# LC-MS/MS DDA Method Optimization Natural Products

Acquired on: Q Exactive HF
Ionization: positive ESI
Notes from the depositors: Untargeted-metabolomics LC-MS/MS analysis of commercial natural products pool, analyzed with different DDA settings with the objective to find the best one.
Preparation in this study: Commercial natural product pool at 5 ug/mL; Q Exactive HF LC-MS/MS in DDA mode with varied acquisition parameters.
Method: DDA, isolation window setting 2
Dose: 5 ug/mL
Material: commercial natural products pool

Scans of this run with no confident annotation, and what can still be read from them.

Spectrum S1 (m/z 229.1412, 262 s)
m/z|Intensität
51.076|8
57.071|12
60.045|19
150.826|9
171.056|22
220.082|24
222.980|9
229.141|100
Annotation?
Composition C10H22NaO4+; not identified further. Another ion of the same compound would help confirm this.

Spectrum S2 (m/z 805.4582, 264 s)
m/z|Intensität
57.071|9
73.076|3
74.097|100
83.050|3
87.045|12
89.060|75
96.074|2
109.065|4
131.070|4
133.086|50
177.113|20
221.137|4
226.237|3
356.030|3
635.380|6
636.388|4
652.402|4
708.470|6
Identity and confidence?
Low-mass fragments fit 133.086 C6H13O3+, 89.060 C4H9O2+, 87.045 C4H7O2+. No formula scored well. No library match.

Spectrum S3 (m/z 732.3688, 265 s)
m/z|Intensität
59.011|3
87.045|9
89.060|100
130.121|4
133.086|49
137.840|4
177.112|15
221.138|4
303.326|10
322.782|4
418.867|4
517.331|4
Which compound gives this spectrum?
Tentatively O=S(=O)(O)OCCOCCOCCOCCOCCOCCOCCOCCOCCOCCOCCOCCOCCOCCO (C28H58O18S, [M+NH4]+).
Peaks:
- 87.045 C4H7O2+
- 89.060 C4H9O2+
- 133.086 C6H13O3+
- 177.112 C8H17O4+
- 221.138 C10H21O5+
Chance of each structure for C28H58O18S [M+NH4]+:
- O=S(=O)(O)OCCOCCOCCOCCOCCOCCOCCOCCOCCOCCOCCOCCOCCOCCO: 0.66
- not listed: 0.34

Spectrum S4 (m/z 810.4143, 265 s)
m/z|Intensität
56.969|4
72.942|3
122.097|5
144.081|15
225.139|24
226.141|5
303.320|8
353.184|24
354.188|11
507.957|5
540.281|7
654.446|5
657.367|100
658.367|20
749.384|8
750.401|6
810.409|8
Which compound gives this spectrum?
Ion formula probably C46H57N4O9+. What was isolated is the M+1 isotope of that ion.

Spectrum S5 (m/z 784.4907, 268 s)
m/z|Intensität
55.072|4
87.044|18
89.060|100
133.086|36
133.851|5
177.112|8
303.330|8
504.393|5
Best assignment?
Likely HO-PEG17-OH, OCCOCCOCCOCCOCCOCCOCCOCCOCCOCCOCCOCCOCCOCCOCCOCCOCCO (C34H70O18, [M+NH4]+).
Peaks:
- 87.044 C4H7O2+
- 89.060 C4H9O2+ (*CCOCCO)
- 133.086 C6H13O3+ (*CCOCCOCCO)
- 177.112 C8H17O4+ (*CCOCCOCCOCCO)
Chance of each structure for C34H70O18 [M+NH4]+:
- HO-PEG17-OH, OCCOCCOCCOCCOCCOCCOCCOCCOCCOCCOCCOCCOCCOCCOCCOCCOCCO: 0.86
- not listed: 0.14

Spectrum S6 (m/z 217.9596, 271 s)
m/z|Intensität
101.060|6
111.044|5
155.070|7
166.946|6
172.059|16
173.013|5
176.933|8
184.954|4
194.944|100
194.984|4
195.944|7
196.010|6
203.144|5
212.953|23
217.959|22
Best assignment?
Reads as inorganic or metal-containing ion. A better scan would help confirm this.

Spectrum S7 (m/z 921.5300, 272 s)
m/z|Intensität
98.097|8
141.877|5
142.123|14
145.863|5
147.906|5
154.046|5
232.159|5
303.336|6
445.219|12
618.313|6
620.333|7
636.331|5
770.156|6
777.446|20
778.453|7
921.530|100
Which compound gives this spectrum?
Composition C46H78N2NaO15+; not identified further.

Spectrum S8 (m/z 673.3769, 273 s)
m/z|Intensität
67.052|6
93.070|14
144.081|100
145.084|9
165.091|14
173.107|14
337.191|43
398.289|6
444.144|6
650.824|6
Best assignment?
Low-mass fragments fit 144.081 C10H10N+, 93.070 C7H9+. No formula scored well. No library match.
